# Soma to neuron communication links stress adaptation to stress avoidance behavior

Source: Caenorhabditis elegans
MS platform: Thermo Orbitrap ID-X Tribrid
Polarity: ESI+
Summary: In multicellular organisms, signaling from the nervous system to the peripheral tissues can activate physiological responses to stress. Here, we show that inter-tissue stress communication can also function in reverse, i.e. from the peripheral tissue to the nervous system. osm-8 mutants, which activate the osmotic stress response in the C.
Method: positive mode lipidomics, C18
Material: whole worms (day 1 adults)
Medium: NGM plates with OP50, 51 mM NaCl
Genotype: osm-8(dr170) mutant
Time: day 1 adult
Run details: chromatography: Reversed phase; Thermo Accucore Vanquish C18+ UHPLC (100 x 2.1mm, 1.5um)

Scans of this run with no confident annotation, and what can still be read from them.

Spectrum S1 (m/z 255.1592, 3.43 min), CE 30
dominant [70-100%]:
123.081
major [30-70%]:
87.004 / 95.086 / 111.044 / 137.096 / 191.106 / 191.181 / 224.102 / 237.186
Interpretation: Tentative composition C14H23O4+. The spectrum may be mixed.
Peak assignments: 95.086: C7H11+; 111.044: C6H7O2+; 123.081: C8H11O+; 137.096: C9H13O+; 191.106: C12H15O2+

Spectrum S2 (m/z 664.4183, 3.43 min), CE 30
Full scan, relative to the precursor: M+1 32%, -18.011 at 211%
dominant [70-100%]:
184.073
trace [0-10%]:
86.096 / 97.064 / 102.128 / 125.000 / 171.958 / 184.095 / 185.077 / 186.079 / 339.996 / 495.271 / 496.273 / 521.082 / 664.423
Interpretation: Tentative composition C33H63NO10P+. Another ion of the same compound would help confirm this.
Peak assignments: 184.073: C5H15NO4P+; 664.423: C33H63NO10P+ (precursor)

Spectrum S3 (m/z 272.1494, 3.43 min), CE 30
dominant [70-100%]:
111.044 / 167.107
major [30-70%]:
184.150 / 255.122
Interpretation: Ion formula C13H22NO5+; adduct and structure open. This scan alone may not settle the call. The spectrum may be mixed.
Peak assignments: 111.044: C6H7O2+; 167.107: C10H15O2+; 255.122: C13H19O5+

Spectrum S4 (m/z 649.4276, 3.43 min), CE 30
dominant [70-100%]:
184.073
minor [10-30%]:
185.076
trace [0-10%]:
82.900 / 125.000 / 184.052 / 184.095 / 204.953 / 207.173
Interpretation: Tentative composition C33H63NO9P+.

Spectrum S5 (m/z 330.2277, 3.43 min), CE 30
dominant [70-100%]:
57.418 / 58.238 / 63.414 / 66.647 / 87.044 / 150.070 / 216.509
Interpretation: Ion formula C17H32NO5+; adduct and structure open. This scan alone may not settle the call. Some main peaks are unassigned, so the spectrum may be mixed. The spectrum may be mixed.

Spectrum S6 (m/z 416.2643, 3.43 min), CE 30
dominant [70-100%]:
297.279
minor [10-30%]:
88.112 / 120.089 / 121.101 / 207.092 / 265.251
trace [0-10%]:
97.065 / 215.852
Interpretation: Ranked ion formulas (unconfirmed): C21H38NO7+ (59% of fragment height). Under C21H38NO7+: peaks explained: 297.279 C19H37O2+, 121.101 C9H13+, 97.065 C6H9O+. The spectrum may be mixed.

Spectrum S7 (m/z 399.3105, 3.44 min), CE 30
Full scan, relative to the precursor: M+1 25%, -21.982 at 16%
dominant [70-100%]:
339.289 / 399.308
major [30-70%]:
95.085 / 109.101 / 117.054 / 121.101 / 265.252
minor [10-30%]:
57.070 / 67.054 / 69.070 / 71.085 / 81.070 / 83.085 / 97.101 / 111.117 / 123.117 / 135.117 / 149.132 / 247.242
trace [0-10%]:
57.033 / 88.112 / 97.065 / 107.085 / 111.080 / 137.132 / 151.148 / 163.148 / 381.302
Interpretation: Tentative composition C23H43O5+.
Peak assignments: 57.033: C3H5O+; 57.070: C4H9+; 67.054: C5H7+; 69.070: C5H9+; 71.085: C5H11+; 81.070: C6H9+; 83.085: C6H11+; 95.085: C7H11+; 97.065: C6H9O+; 97.101: C7H13+; 107.085: C8H11+; 109.101: C8H13+; 111.080: C7H11O+; 111.117: C8H15+; 117.054: C5H9O3+; 121.101: C9H13+; 123.117: C9H15+; 135.117: C10H15+; 137.132: C10H17+; 149.132: C11H17+; 151.148: C11H19+; 163.148: C12H19+; 247.242: C18H31+; 265.252: C18H33O+; 339.289: C21H39O3+; 399.308: C23H43O5+ (precursor)

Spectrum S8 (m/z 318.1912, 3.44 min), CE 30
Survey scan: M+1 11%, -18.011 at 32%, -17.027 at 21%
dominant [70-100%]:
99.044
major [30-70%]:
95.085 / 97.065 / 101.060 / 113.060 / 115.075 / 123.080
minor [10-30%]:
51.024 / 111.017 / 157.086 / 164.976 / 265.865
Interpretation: Tentative composition C15H28NO6+.
Peak assignments: 95.085: C7H11+; 97.065: C6H9O+; 99.044: C5H7O2+; 101.060: C5H9O2+; 113.060: C6H9O2+; 115.075: C6H11O2+; 123.080: C8H11O+; 157.086: C8H13O3+

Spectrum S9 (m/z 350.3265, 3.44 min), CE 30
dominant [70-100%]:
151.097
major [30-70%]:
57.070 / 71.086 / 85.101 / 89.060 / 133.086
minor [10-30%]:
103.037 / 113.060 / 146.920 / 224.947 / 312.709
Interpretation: [M+NH4]+ of C19H40O4; a weak lead is 2-[2-(2-tridecoxyethoxy)ethoxy]ethanol, CCCCCCCCCCCCCOCCOCCOCCO or something close to it. The spectrum may be mixed.
Peak assignments: 57.070: C4H9+; 71.086: C5H11+; 85.101: C6H13+; 113.060: C6H9O2+; 151.097: C6H15O4+
Chance of each structure for C19H40O4 [M+NH4]+: 2-[2-(2-tridecoxyethoxy)ethoxy]ethanol, CCCCCCCCCCCCCOCCOCCOCCO, p=0.56; 2-[2-[2-(11-methyldodecoxy)ethoxy]ethoxy]ethanol, CC(C)CCCCCCCCCCOCCOCCOCCO, p=0.07; none of these, p=0.37

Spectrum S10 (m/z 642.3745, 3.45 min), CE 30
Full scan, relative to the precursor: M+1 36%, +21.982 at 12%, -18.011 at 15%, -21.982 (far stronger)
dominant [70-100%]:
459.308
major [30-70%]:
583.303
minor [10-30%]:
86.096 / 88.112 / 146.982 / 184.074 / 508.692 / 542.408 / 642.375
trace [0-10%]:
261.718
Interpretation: Tentative composition C31H58NNaO9P+.
Peak assignments: 86.096: C5H12N+; 88.112: C5H14N+; 146.982: C2H5NaO4P+; 642.375: C31H58NNaO9P+ (precursor)

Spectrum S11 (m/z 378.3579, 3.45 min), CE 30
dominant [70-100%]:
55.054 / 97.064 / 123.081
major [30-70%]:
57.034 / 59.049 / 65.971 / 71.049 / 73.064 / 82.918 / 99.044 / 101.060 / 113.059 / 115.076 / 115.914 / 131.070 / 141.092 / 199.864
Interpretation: Tentative composition C21H48NO4+. This spectrum alone may not be enough to confirm it. The spectrum may be mixed.
Peak assignments: 55.054: C4H7+; 57.034: C3H5O+; 59.049: C3H7O+; 71.049: C4H7O+; 73.064: C4H9O+; 97.064: C6H9O+; 99.044: C5H7O2+; 101.060: C5H9O2+; 113.059: C6H9O2+; 115.076: C6H11O2+; 123.081: C8H11O+; 131.070: C6H11O3+; 141.092: C8H13O2+
Chance of each structure for C21H44O4 [M+NH4]+: 2-[2-(2-pentadecoxyethoxy)ethoxy]ethanol, CCCCCCCCCCCCCCCOCCOCCOCCO, p=0.26; none of these, p=0.74

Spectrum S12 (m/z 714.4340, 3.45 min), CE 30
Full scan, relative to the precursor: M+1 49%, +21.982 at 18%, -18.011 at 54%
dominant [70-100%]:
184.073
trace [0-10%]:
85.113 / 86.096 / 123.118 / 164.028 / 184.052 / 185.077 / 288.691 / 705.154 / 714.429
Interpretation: A weak lead: PS 31:4, C37H64NO10P, [M+H]+. This scan alone may not settle the call.
Peak assignments: 184.073: C5H15NO4P+; 714.429: C37H65NO10P+ (precursor)

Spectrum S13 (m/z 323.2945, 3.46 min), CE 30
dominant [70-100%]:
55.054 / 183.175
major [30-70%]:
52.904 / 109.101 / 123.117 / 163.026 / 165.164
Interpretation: Tentative composition C21H39O2+. The spectrum may be mixed.
Peak assignments: 55.054: C4H7+; 109.101: C8H13+; 123.117: C9H15+; 165.164: C12H21+; 183.175: C12H23O+

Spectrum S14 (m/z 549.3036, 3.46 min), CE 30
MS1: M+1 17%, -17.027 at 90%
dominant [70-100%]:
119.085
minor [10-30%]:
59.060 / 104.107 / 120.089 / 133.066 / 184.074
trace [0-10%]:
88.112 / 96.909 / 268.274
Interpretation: Fragments with one fitting formula: 119.085 C9H11+, 104.107 C5H14NO+, 88.112 C5H14N+, 59.060 C2H7N2+.

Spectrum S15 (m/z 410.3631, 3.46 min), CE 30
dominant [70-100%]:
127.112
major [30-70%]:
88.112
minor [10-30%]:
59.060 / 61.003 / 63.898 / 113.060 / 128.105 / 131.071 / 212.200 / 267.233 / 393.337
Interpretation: Tentative composition C25H48NO3+. The spectrum may be mixed.
Peak assignments: 88.112: C5H14N+; 113.060: C6H9O2+; 127.112: C8H15O+; 212.200: C13H26NO+

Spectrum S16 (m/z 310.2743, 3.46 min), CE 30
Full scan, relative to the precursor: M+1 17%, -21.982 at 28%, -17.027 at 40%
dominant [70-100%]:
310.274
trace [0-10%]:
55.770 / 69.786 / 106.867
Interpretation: Ion formula C19H36NO2+; adduct and structure open. This scan alone may not settle the call.

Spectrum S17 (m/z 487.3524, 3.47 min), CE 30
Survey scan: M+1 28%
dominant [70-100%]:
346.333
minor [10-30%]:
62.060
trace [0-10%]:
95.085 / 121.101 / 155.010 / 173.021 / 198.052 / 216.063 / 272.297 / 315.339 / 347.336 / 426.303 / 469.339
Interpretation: Fragments with one fitting formula: 62.060 C2H8NO+. Ranked ion formulas (unconfirmed): C29H47N2O4+ (50% of fragment height). The first would be C29H46N2O4 as [M+H]+.

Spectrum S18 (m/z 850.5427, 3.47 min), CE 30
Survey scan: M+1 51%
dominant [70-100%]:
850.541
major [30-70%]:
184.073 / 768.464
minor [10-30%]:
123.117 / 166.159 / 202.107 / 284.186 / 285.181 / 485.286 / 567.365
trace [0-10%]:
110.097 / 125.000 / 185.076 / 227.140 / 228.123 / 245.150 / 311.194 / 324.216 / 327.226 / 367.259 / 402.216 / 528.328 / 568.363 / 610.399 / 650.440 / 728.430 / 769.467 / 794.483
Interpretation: Fragments with one fitting formula: 166.159 C11H20N+, 123.117 C9H15+.

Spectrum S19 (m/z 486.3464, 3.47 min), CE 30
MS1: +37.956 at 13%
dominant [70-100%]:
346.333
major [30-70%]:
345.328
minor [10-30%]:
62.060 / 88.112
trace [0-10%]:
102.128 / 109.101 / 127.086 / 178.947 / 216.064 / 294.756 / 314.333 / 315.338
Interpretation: Mass differences fit C2H8NO4P to 345.328. Fragments with one fitting formula: 109.101 C8H13+, 88.112 C5H14N+, 62.060 C2H8NO+.
